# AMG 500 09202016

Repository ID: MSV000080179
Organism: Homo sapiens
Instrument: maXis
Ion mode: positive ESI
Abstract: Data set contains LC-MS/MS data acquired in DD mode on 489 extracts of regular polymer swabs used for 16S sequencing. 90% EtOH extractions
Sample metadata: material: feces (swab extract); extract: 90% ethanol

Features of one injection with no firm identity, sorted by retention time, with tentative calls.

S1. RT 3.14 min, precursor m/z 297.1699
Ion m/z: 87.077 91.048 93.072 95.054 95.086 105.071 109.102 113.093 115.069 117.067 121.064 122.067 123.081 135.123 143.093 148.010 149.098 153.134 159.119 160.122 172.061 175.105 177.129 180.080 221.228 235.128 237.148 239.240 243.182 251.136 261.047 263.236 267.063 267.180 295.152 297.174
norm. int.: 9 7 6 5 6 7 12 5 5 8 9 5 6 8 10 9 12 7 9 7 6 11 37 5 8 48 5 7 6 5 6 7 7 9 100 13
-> Composition C16H25O5+; not identified further. This scan alone may not settle the call.

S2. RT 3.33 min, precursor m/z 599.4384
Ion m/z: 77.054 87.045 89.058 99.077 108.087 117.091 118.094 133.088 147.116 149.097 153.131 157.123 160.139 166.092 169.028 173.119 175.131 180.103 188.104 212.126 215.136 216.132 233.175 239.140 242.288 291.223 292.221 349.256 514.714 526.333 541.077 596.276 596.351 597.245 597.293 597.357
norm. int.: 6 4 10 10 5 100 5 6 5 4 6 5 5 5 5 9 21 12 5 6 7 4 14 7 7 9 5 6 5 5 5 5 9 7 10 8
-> [M+H]+ of C30H62O11; best candidate, uncertain: PPG (10), CC(O)COC(C)COC(C)COC(C)COC(C)COC(C)COC(C)COC(C)COC(C)COC(C)CO. Likely class: Organooxygen compounds.
Structure candidates for C30H62O11 [M+H]+, most likely first: PPG (10), CC(O)COC(C)COC(C)COC(C)COC(C)COC(C)COC(C)COC(C)COC(C)COC(C)CO: 0.52; CC(O)COC(C)COC(C)COC(C)COC(C)COCC(C)OCC(C)OCC(C)OCC(C)OCC(C)O: 0.17; none of these: 0.31
Peaks: 117.091: C6H13O2+; 147.116: C11H15+; 149.097: C10H13O+; 157.123: C9H17O2+; 233.175: C12H25O4+; 349.256: C18H37O6+

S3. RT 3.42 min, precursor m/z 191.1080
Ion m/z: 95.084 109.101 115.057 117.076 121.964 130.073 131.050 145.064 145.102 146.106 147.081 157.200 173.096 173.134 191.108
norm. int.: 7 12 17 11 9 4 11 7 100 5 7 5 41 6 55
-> Mass differences fit H2O to 173.096, CH2O2 to 145.102. Small ions: 145.102 C11H13+, 109.101 C8H13+.

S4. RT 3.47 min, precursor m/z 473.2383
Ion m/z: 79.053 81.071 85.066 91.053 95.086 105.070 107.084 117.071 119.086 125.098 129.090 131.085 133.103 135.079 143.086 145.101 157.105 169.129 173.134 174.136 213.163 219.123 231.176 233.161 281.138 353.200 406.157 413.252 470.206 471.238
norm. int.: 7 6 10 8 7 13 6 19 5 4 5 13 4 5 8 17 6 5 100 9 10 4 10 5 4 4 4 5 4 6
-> Tentative composition C23H37O10+. Some main peaks are unassigned, so the spectrum may be mixed.

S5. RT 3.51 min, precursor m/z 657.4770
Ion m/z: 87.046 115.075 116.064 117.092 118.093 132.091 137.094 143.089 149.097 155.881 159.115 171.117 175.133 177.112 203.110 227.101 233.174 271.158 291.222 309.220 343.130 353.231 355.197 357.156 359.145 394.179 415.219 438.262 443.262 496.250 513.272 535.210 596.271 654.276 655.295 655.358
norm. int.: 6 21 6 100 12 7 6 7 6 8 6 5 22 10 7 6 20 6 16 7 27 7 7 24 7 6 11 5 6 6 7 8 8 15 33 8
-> Likely PPG (11), CC(O)COC(C)COC(C)COC(C)COC(C)COC(C)COC(C)COC(C)COC(C)COC(C)COC(C)CO (C33H68O12, [M+H]+). Likely class: Organooxygen compounds.
Structure candidates for C33H68O12 [M+H]+, most likely first: PPG (11), CC(O)COC(C)COC(C)COC(C)COC(C)COC(C)COC(C)COC(C)COC(C)COC(C)COC(C)CO: 0.83; none of these: 0.17
Peaks: 115.075: C6H11O2+; 117.092: C6H13O2+; 149.097: C10H13O+; 171.117: C13H15+; 175.133: C9H19O3+; 177.112: C8H17O4+; 233.174: C12H25O4+; 309.220: C22H29O+; 353.231: C20H33O5+; 355.197: C15H31O9+; 415.219: C17H35O11+

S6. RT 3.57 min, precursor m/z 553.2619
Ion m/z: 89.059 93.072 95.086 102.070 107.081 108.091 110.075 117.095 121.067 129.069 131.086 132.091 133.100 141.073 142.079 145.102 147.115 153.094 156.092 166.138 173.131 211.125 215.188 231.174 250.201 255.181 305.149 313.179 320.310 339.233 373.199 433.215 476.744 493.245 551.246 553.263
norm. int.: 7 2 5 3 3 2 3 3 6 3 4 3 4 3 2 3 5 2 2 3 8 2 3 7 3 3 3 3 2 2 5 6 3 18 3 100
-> Tentative composition C26H42NaO11+.

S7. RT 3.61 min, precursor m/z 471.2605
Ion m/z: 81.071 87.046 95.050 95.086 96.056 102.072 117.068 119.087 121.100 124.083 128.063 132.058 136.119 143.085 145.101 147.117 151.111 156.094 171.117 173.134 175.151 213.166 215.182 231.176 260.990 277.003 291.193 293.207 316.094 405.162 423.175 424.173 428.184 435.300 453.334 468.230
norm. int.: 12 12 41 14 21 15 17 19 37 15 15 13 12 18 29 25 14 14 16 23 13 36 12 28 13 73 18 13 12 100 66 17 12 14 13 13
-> Tentative composition C24H39O9+. This scan alone may not settle the call. Some main peaks are unassigned, so the spectrum may be mixed.

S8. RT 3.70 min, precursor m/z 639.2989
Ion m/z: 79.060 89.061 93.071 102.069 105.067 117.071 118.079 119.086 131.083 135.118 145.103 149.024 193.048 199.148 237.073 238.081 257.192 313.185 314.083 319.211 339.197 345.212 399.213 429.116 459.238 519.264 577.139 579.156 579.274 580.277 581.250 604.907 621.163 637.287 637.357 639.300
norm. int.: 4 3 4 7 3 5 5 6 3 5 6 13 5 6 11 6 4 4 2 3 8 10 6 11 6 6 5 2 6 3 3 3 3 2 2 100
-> Mass differences fit C2H4O2 to 579.274. Small ions: 119.086 C9H11+, 117.071 C9H9+, 93.071 C7H9+.

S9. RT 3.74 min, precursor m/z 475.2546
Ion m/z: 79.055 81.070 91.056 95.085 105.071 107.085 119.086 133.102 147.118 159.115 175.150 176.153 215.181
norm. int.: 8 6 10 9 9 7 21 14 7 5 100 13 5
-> Tentative composition C23H39O10+. This scan alone may not settle the call.

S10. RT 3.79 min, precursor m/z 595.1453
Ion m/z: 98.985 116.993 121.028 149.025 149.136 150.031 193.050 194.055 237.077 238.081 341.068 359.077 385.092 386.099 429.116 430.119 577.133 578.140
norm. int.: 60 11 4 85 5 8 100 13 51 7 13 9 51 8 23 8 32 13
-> [M+H]+ of C30H26O13; best candidate, uncertain: O=C(O)c1ccc(C(=O)OCCOC(=O)c2ccc(C(=O)OCCOC(=O)c3ccc(C(=O)OCCO)cc3)cc2)cc1.

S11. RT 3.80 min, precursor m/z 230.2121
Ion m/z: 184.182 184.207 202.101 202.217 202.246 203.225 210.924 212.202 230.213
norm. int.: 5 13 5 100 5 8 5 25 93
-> Formula candidates: C13H28NO2+ (score 0.90, explains 45%). Top candidate: [M+H]+ of C13H27NO2. If C13H28NO2+: assigned ions: 212.202 C13H26NO+, 202.217 C12H28NO+. Mass differences fit H2O to 212.202, CO to 202.217, CH2O2 to 184.207.

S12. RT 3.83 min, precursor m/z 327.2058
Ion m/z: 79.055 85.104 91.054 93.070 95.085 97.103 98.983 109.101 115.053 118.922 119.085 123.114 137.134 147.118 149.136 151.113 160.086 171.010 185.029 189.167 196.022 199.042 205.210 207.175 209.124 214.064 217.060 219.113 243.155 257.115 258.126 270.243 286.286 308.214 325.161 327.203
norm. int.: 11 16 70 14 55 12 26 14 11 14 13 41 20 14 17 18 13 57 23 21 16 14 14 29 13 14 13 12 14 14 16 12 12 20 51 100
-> Small ions: 115.053 C9H7+, 109.101 C8H13+, 95.085 C7H11+, 93.070 C7H9+, 91.054 C7H7+, 79.055 C6H7+. Often a marker: 91.054 (benzyl or tropylium); isomers are possible.

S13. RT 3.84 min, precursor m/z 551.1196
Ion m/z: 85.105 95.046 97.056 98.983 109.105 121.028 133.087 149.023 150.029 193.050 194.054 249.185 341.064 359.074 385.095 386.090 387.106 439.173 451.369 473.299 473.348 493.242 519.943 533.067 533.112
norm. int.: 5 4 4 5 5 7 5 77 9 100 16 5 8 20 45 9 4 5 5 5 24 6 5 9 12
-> Formula candidates: C25H30Cl2NaO8+ (score 0.23, explains 74%).

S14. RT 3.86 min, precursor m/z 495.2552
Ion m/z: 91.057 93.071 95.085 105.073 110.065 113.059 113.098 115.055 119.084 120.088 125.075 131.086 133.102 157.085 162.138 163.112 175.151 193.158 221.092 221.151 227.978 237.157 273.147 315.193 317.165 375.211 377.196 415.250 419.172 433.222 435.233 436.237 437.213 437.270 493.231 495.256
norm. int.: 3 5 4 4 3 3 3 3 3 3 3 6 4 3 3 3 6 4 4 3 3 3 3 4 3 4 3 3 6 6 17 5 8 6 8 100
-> Tentative composition C24H40NaO9+. This scan alone may not settle the call.

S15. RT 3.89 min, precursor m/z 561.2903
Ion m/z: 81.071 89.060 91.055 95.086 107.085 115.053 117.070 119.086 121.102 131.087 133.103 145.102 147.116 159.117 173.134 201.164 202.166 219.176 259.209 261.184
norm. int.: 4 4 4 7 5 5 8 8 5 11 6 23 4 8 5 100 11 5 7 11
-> Small ions: 159.117 C12H15+, 145.102 C11H13+, 119.086 C9H11+, 117.070 C9H9+, 95.086 C7H11+.

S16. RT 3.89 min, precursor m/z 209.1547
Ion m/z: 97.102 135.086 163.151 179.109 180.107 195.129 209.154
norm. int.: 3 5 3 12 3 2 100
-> Tentative composition C13H21O2+. This scan alone may not settle the call.
